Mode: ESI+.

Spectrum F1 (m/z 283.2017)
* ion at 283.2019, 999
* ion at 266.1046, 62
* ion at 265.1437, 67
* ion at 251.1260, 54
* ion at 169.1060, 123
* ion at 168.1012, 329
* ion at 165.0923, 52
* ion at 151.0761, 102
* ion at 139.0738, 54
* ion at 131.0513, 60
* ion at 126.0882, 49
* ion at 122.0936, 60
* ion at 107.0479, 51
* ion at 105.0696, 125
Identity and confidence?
Tentative composition C15H27N2O3+. Observed at 2.7 min.

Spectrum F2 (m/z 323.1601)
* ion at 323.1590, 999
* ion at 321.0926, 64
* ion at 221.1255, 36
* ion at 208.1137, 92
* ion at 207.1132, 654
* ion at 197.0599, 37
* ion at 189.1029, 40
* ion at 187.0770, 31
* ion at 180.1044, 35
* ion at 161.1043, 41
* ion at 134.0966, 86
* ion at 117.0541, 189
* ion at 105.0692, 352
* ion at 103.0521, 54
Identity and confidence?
By mass alone: 134.0966 C9H12N+, 117.0541 C5H9O3+, 105.0692 C8H9+. Ranked ion formulas (unconfirmed): C16H23N2O5+ (68% of fragment height). Observed at 2.7 min.

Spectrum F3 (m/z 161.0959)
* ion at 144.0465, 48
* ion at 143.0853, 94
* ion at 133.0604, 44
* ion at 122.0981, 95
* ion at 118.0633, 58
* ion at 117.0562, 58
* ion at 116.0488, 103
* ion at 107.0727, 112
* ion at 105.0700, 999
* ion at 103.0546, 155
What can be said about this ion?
Likely formula C11H12O ([M+H]+, ion C11H13O+). Observed at 2.8 min.
Annotated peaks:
  143.0853 = C11H11+ loss of H2O
  105.0700 = C8H9+ loss of C3H4O
  103.0546 = C8H7+ loss of C3H6O

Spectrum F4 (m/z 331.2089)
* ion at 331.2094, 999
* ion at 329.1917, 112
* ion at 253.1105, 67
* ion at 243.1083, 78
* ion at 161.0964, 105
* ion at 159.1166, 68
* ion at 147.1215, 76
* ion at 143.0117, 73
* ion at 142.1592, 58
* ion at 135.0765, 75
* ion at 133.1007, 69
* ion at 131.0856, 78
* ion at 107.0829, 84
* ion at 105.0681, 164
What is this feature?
By mass alone: 159.1166 C12H15+, 142.1592 C9H20N+, 133.1007 C10H13+, 131.0856 C10H11+. Observed at 2.8 min.

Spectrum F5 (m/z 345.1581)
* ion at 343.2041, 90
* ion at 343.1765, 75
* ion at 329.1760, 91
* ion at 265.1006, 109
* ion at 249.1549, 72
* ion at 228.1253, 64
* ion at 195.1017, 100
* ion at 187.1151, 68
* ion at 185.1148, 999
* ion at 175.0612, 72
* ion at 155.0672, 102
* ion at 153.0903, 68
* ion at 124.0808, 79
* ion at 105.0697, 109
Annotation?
By mass alone: 105.0697 C8H9+. Observed at 2.8 min.

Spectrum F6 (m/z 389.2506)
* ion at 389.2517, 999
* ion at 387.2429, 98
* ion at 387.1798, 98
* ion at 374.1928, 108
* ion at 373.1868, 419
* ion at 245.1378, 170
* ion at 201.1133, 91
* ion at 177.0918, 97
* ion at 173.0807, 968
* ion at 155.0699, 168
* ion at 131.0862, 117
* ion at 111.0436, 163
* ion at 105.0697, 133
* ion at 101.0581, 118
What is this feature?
By mass alone: 131.0862 C10H11+, 105.0697 C8H9+. Observed at 2.9 min.

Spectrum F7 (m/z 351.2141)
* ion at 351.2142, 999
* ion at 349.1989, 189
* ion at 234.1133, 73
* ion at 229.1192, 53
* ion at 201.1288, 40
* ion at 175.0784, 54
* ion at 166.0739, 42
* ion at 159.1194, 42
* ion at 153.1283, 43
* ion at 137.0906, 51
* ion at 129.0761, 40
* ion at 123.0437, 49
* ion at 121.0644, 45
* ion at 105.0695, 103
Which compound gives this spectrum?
By mass alone: 153.1283 C10H17O+, 105.0695 C8H9+. Observed at 3.0 min.

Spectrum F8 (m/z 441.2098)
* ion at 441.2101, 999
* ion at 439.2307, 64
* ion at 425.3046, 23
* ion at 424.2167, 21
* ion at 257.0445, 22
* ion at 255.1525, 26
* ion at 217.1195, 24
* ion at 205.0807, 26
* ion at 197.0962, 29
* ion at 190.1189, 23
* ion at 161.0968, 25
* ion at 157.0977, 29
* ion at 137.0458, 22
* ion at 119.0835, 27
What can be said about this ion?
No annotation. Observed at 3.0 min.

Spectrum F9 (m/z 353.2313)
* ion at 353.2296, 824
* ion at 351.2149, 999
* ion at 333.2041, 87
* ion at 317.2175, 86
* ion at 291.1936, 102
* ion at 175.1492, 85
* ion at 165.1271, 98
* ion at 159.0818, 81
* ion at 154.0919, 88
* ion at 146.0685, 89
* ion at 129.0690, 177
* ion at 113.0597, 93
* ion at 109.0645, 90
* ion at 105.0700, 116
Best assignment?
Tentative composition C20H33O5+. Observed at 3.1 min.

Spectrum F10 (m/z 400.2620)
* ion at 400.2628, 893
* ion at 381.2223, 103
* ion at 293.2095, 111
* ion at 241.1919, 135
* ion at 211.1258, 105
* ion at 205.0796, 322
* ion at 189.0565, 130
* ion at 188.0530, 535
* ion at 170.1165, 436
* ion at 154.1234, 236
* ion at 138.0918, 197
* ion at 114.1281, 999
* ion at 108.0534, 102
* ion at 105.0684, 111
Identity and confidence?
By mass alone: 154.1234 C9H16NO+, 138.0918 C8H12NO+, 114.1281 C7H16N+. Observed at 3.2 min.

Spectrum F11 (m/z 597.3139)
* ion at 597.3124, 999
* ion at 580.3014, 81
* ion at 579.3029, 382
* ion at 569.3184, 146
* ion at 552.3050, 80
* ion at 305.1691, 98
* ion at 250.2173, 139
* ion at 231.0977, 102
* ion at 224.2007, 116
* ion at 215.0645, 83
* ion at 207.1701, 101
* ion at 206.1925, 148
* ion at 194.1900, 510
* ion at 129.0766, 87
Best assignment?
Precursor loses H2O to 579.3029, CO to 569.3184. Observed at 3.2 min.

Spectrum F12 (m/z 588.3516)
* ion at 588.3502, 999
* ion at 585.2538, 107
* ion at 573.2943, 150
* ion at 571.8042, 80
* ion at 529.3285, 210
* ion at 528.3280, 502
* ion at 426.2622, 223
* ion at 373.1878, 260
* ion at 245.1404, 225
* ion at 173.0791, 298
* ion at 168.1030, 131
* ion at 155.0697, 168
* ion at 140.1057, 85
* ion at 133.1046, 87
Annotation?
Precursor loses C2H4O2 to 528.3280. Observed at 3.3 min.

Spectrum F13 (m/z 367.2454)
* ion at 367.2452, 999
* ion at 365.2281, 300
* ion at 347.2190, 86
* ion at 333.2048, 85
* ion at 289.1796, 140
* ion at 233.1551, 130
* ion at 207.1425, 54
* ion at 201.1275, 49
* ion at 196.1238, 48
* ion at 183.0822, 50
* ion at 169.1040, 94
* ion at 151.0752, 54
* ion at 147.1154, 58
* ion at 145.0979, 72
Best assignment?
Tentative composition C21H35O5+. A better scan would help confirm this. Observed at 3.3 min.

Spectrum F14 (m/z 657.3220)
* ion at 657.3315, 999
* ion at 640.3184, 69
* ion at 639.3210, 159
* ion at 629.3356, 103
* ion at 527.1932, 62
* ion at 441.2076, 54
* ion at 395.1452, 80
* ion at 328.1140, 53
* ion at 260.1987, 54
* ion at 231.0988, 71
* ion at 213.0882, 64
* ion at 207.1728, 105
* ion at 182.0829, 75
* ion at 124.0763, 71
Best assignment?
By mass alone: 124.0763 C7H10NO+. Observed at 3.3 min.

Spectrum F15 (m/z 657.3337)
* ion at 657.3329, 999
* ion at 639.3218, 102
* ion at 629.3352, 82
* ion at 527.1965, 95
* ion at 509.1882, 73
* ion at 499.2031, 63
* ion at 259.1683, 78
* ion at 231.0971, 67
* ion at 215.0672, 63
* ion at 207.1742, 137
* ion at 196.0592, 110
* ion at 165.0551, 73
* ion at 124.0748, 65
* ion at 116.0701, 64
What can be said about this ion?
Precursor loses H2O to 639.3218, CO to 629.3352. By mass alone: 116.0701 C5H10NO2+. Observed at 3.3 min.

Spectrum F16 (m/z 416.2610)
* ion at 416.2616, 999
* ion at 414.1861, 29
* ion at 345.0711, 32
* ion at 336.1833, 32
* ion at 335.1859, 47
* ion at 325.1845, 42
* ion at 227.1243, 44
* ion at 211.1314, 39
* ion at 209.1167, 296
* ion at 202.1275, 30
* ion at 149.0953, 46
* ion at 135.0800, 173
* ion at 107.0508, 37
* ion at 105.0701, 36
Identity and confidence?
By mass alone: 105.0701 C8H9+. Observed at 3.4 min.

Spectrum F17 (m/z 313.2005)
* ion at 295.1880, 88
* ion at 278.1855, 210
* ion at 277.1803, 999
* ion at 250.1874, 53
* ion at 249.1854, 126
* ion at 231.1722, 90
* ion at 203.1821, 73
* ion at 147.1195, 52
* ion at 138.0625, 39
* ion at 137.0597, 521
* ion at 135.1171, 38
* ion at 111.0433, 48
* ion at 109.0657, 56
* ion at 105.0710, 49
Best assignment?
Likely formula C17H28O5 ([M+H]+, ion C17H29O5+). Observed at 3.4 min.
Structure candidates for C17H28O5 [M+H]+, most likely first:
  11-(2-hydroxy-3,4-dimethyl-5-oxofuran-2-yl)undecanoic acid, CC1=C(C)C(O)(CCCCCCCCCCC(=O)O)OC1=O: 0.45
  something else: 0.55
Annotated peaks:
  277.1803 = C17H25O3+ loss of 2 H2O
  249.1854 = C16H25O2+ loss of CH2O2 + H2O
  137.0597 = C8H9O2+
  111.0433 = C6H7O2+
  109.0657 = C7H9O+

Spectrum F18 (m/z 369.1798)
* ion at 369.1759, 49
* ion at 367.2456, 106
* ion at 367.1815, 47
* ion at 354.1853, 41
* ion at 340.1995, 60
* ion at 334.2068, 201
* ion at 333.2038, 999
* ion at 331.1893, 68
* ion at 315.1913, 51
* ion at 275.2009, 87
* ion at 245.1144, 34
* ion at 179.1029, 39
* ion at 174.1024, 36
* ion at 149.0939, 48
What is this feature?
Tentative composition C18H31ClNaO4+. A better scan would help confirm this. Observed at 3.4 min.
Structure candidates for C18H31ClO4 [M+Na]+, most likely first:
  4-chloro-2,7-bis(3-methylbutyl)oct-4-enedioic acid, CC(C)CCC(CC=C(Cl)CC(CCC(C)C)C(=O)O)C(=O)O: 0.14
  diethyl 2-chloro-2,7-dipropyloct-4-enedioate, CCCC(CC=CCC(Cl)(CCC)C(=O)OCC)C(=O)OCC: 0.04
  something else: 0.82
Annotated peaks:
  369.1759 = precursor
  333.2038 = C18H30NaO4+ loss of HCl
  275.2009 = C18H27O2+ loss of H4ClNaO2
  149.0939 = C8H14NaO+

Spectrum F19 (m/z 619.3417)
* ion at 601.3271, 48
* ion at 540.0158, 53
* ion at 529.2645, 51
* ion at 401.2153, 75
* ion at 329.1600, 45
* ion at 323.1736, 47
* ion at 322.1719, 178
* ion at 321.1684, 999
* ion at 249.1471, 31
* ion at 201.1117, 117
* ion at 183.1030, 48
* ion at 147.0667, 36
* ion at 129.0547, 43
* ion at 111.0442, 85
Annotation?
Tentative composition C32H52NaO10+. Observed at 3.5 min.
Annotated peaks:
  329.1600 = C16H25O7+
  201.1117 = C10H17O4+
  129.0547 = C6H9O3+
  111.0442 = C6H7O2+

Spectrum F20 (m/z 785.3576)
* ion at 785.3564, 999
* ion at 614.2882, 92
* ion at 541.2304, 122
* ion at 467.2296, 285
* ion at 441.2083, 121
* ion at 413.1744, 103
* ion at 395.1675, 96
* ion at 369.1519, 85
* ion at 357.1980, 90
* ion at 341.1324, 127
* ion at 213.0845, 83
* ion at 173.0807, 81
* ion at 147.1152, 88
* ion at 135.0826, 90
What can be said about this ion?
No annotation. Observed at 3.6 min.

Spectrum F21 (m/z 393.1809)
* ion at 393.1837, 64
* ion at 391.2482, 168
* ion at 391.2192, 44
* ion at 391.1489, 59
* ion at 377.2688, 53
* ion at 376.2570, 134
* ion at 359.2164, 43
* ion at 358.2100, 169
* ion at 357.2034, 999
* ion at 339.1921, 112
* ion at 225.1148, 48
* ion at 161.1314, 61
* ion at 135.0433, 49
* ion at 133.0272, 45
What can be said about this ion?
Tentative composition C20H31ClNaO4+. Observed at 3.7 min.
Annotated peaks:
  393.1837 = precursor
  358.2100 = C20H31NaO4+•
  357.2034 = C20H30NaO4+ loss of HCl
  161.1314 = C12H17+
  135.0433 = C8H7O2+

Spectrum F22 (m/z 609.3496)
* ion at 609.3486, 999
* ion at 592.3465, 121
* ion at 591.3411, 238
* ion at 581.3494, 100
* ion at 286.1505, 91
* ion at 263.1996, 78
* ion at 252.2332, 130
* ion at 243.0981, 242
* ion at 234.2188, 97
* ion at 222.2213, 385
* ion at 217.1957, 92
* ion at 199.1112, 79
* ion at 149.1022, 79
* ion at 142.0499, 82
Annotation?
Precursor loses H2O to 591.3411. By mass alone: 142.0499 C6H8NO3+. Ranked ion formulas (unconfirmed): C30H49N4O9+ (95% of fragment height). Observed at 3.8 min.

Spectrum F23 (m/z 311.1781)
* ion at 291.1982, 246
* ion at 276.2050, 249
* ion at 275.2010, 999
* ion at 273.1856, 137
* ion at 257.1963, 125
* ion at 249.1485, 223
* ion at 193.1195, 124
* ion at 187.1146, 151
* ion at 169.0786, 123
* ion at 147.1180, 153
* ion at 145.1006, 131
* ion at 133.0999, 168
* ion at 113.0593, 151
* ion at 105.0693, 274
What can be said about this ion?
Tentative composition C18H28ClO2+. Observed at 3.9 min.

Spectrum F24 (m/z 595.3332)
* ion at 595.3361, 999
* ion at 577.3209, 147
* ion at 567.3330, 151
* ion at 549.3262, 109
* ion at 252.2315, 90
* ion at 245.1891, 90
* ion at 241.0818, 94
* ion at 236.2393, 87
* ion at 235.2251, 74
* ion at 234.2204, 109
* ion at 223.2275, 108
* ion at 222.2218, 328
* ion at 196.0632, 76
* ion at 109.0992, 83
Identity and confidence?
Precursor loses H2O to 577.3209, CH2O2 to 549.3262. Observed at 4.0 min.

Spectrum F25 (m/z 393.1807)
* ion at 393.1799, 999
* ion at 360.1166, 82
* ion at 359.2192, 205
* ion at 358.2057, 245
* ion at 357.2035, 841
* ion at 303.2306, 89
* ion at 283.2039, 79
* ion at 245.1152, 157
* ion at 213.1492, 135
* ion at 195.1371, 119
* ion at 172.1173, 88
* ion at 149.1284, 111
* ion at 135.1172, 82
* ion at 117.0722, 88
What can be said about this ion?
Tentative composition C20H31ClNaO4+. Observed at 4.1 min.
Annotated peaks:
  393.1799 = precursor
  357.2035 = C20H30NaO4+ loss of HCl
  245.1152 = C13H18NaO3+
  213.1492 = C12H21O3+
  195.1371 = C12H19O2+
  135.1172 = C10H15+

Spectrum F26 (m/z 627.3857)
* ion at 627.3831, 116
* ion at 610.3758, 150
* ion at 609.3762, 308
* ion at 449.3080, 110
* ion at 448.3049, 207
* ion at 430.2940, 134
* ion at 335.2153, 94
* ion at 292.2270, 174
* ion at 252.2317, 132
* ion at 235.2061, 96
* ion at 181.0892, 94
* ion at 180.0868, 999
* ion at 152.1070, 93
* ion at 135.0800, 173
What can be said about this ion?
Precursor loses H2O to 609.3762. Ranked ion formulas (unconfirmed): C32H55N2O10+ (88% of fragment height). Observed at 4.2 min.

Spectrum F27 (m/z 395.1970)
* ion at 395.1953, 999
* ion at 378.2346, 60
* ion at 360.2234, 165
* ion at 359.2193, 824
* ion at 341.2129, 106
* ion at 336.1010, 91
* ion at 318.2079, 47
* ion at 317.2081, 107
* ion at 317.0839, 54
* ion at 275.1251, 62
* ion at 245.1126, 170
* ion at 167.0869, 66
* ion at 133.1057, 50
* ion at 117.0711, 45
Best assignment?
Tentative composition C20H33ClNaO4+. A better scan would help confirm this. Observed at 4.6 min.
Annotated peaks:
  395.1953 = precursor
  359.2193 = C20H32NaO4+ loss of HCl
  317.2081 = C18H30NaO3+ loss of C2H3ClO
  275.1251 = C14H20NaO4+

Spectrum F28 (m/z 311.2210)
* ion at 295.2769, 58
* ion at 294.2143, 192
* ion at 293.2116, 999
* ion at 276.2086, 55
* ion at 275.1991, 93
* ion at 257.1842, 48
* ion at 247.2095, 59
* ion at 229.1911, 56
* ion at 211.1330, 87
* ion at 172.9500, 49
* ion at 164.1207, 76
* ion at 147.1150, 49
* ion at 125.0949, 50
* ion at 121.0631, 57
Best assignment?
Likely formula C18H30O4 ([M+H]+, ion C18H31O4+). Observed at 4.9 min.
Annotated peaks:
  293.2116 = C18H29O3+ loss of H2O
  275.1991 = C18H27O2+ loss of 2 H2O
  211.1330 = C12H19O3+
  125.0949 = C8H13O+

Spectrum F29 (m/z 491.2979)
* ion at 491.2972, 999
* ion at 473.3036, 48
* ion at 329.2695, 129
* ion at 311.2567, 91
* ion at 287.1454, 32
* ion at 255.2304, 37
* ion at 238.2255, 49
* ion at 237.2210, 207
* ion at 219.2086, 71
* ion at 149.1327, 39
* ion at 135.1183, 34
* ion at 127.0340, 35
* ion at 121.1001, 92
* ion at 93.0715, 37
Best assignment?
By mass alone: 149.1327 C11H17+. Observed at 5.0 min.

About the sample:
Source: Cyanobacteria
Instrument: maXis
Study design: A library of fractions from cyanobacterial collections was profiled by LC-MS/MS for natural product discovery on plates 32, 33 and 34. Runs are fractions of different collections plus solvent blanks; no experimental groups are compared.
Title: Cyanobacteria Plate 32 33 34
